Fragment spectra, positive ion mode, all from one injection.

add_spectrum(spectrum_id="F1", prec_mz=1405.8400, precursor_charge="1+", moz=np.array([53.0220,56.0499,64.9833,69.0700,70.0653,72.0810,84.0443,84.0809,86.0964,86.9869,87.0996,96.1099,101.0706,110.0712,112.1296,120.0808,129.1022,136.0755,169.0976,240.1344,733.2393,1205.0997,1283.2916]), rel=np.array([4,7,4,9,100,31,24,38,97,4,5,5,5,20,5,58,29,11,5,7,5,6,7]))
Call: Small ions: 136.0755 C8H10NO+, 129.1022 C6H13N2O+, 120.0808 C8H10N+, 110.0712 C5H8N3+, 86.0964 C5H12N+, 84.0809 C5H10N+, 84.0443 C4H6NO+, 72.0810 C4H10N+, 70.0653 C4H8N+, 69.0700 C5H9+, 56.0499 C3H6N+. Formula: undetermined. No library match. Retention time: 5.0 min.

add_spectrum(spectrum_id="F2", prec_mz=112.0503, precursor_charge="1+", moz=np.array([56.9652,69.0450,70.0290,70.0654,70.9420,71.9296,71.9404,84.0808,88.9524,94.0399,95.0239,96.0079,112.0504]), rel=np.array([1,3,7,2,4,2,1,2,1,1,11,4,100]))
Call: [M+H]+ of C4H5N3O, probably Cytosine, N=c1ccnc(O)[nH]1. (p = 0.73). Retention time: 0.3 min.
Peak assignments: 112.0504 C4H6N3O+ precursor | 95.0239 C4H3N2O+ (loss of NH3) | 94.0399 C4H4N3+ (loss of H2O) | 70.0290 C3H4NO+ (loss of CH2N2) | 69.0450 C3H5N2+ (loss of HNCO)
Chance of each structure for C4H5N3O [M+H]+: Cytosine, N=c1ccnc(O)[nH]1 (0.73) | Isocytosine, Nc1nc(=O)cc[nH]1 (0.04) | something else (0.23)

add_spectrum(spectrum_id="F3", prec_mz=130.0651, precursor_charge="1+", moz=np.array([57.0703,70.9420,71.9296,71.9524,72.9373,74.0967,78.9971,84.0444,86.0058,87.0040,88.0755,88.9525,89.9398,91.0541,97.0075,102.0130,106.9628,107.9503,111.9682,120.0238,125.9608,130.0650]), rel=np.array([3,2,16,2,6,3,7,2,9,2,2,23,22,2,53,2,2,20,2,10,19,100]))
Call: Tentative composition C9H8N+. Much of the strong signal is not assigned to this ion. Retention time: 3.7 min.

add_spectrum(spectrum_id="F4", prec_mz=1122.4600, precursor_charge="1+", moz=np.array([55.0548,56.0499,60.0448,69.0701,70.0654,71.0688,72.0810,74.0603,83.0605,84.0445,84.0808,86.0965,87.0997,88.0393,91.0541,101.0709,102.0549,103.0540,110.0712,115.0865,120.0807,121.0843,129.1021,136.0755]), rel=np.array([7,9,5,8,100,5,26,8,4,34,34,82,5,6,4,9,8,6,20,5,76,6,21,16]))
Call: Small ions: 136.0755 C8H10NO+, 129.1021 C6H13N2O+, 120.0807 C8H10N+, 115.0865 C5H11N2O+, 110.0712 C5H8N3+, 103.0540 C8H7+, 102.0549 C4H8NO2+, 101.0709 C4H9N2O+, 88.0393 C3H6NO2+, 86.0965 C5H12N+, 84.0808 C5H10N+, 84.0445 C4H6NO+, 74.0603 C3H8NO+, 72.0810 C4H10N+, 70.0654 C4H8N+, 69.0701 C5H9+, 56.0499 C3H6N+, 55.0548 C4H7+. Formula: undetermined. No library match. Retention time: 4.6 min.

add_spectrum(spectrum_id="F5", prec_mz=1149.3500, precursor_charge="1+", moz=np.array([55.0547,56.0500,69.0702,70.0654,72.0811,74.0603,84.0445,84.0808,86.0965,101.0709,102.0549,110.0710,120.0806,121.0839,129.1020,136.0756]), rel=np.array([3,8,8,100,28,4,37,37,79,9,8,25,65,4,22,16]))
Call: Small ions: 136.0756 C8H10NO+, 129.1020 C6H13N2O+, 120.0806 C8H10N+, 110.0710 C5H8N3+, 102.0549 C4H8NO2+, 101.0709 C4H9N2O+, 86.0965 C5H12N+, 84.0808 C5H10N+, 84.0445 C4H6NO+, 72.0811 C4H10N+, 70.0654 C4H8N+, 69.0702 C5H9+, 56.0500 C3H6N+. Formula: undetermined. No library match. Retention time: 4.6 min.

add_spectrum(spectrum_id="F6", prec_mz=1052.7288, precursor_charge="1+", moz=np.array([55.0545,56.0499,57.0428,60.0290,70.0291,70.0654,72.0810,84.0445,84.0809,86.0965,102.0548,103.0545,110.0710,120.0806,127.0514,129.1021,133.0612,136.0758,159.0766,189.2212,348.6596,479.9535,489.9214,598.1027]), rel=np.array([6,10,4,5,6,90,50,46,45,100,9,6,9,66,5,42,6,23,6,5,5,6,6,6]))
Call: Tentative composition C53H98N9O12+. (p = 0.56). Retention time: 4.9 min.
Peak assignments: 159.0766 C6H11N2O3+ | 136.0758 C8H10NO+ | 133.0612 C4H9N2O3+ | 129.1021 C6H13N2O+ | 120.0806 C8H10N+ | 110.0710 C5H8N3+ | 103.0545 C8H7+ | 102.0548 C4H8NO2+ | 86.0965 C5H12N+ | 84.0809 C5H10N+ | 84.0445 C4H6NO+ | 72.0810 C4H10N+ | 70.0654 C4H8N+ | 70.0291 C3H4NO+ | 56.0499 C3H6N+ | 55.0545 C4H7+

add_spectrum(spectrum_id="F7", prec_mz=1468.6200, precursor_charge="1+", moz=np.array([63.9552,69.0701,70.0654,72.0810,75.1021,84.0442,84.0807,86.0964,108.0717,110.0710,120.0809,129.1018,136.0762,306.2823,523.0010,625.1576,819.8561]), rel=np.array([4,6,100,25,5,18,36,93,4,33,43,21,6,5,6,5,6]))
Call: Small ions: 136.0762 C8H10NO+, 129.1018 C6H13N2O+, 120.0809 C8H10N+, 110.0710 C5H8N3+, 86.0964 C5H12N+, 84.0807 C5H10N+, 84.0442 C4H6NO+, 72.0810 C4H10N+, 70.0654 C4H8N+, 69.0701 C5H9+. Formula: undetermined. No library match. Retention time: 5.0 min.

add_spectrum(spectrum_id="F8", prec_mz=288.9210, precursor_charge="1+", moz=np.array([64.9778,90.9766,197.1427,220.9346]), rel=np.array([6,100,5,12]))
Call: Reads as inorganic or metal-containing ion. (p = 0.80). Retention time: 3.8 min.

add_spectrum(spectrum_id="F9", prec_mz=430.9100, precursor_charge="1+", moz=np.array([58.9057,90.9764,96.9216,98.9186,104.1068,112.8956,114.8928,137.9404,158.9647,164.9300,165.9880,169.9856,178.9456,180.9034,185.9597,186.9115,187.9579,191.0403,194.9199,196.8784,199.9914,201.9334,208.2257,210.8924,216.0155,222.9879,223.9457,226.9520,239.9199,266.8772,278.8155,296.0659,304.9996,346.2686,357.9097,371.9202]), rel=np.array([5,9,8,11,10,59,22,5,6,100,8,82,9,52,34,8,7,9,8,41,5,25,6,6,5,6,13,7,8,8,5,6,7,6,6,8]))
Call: Reads as inorganic or metal-containing ion. (p = 0.65). Retention time: 0.2 min.

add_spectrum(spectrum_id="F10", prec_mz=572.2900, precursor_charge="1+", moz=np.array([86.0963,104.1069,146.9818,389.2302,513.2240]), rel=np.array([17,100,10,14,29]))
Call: Small ions: 104.1069 C5H14NO+, 86.0963 C5H12N+. Formula: undetermined. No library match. Retention time: 4.8 min.

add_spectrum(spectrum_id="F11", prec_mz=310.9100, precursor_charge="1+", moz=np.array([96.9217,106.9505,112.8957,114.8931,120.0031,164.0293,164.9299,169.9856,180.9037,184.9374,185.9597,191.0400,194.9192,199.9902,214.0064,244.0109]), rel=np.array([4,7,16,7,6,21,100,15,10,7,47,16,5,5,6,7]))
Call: Reads as inorganic or metal-containing ion. (p = 0.80). Retention time: 0.2 min.

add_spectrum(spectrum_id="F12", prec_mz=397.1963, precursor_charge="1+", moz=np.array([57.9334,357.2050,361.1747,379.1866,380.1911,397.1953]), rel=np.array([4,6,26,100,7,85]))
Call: Mass differences fit H2O to 379.1866, 2 H2O to 361.1747. Tentative formulas, best first: C19H29N2O7+ (68% of fragment height). The first would be C19H28N2O7 as [M+H]+. Under C19H29N2O7+: peaks explained: 379.1866 C19H27N2O6+, 361.1747 C19H25N2O5+. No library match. Retention time: 4.5 min.

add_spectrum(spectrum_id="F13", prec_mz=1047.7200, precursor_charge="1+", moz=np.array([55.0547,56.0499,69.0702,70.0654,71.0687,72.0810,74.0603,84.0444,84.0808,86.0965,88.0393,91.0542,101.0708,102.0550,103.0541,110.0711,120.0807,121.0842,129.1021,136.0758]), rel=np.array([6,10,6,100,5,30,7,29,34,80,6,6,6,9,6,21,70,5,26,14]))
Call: Small ions: 136.0758 C8H10NO+, 129.1021 C6H13N2O+, 120.0807 C8H10N+, 110.0711 C5H8N3+, 103.0541 C8H7+, 102.0550 C4H8NO2+, 101.0708 C4H9N2O+, 91.0542 C7H7+, 88.0393 C3H6NO2+, 86.0965 C5H12N+, 84.0808 C5H10N+, 84.0444 C4H6NO+, 74.0603 C3H8NO+, 72.0810 C4H10N+, 70.0654 C4H8N+, 69.0702 C5H9+, 56.0499 C3H6N+, 55.0547 C4H7+. Formula: undetermined. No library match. Retention time: 4.6 min.

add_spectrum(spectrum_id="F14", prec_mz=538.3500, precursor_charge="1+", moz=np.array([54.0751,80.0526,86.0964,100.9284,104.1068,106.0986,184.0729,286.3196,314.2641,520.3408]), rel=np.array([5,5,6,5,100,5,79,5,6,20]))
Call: Probably LPC 18:1;O, C26H52NO8P, as [M+H]+. (p = 0.90). Retention time: 5.3 min.
Peak assignments: 520.3408 C26H51NO7P+ (loss of H2O) | 184.0729 C5H15NO4P+ | 104.1068 C5H14NO+ | 86.0964 C5H12N+

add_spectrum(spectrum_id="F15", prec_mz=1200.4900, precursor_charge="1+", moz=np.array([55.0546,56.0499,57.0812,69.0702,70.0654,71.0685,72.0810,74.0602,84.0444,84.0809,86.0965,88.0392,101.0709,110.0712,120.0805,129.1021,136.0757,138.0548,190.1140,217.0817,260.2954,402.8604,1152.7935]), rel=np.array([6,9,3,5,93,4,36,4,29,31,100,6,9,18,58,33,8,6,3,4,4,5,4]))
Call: Small ions: 138.0548 C7H8NO2+, 136.0757 C8H10NO+, 129.1021 C6H13N2O+, 120.0805 C8H10N+, 110.0712 C5H8N3+, 101.0709 C4H9N2O+, 88.0392 C3H6NO2+, 86.0965 C5H12N+, 84.0809 C5H10N+, 84.0444 C4H6NO+, 72.0810 C4H10N+, 70.0654 C4H8N+, 56.0499 C3H6N+, 55.0546 C4H7+. Formula: undetermined. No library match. Retention time: 5.1 min.

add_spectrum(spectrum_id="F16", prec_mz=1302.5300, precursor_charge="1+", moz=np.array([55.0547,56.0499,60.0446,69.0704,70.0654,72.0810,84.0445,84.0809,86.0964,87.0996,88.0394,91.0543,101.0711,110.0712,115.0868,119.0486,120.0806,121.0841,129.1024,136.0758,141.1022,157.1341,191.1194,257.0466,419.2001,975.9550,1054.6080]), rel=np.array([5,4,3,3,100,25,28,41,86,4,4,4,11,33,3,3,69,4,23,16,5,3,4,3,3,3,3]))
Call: Small ions: 136.0758 C8H10NO+, 129.1024 C6H13N2O+, 120.0806 C8H10N+, 110.0712 C5H8N3+, 101.0711 C4H9N2O+, 86.0964 C5H12N+, 84.0809 C5H10N+, 84.0445 C4H6NO+, 72.0810 C4H10N+, 70.0654 C4H8N+. Formula: undetermined. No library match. Retention time: 4.9 min.

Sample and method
Species: Mus musculus
Instrument: Q Exactive
Preparation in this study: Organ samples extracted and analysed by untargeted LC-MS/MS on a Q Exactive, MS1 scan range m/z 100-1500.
Material: lung
Sex: female
Dataset: ABX 3D Mouse Plates 22-28
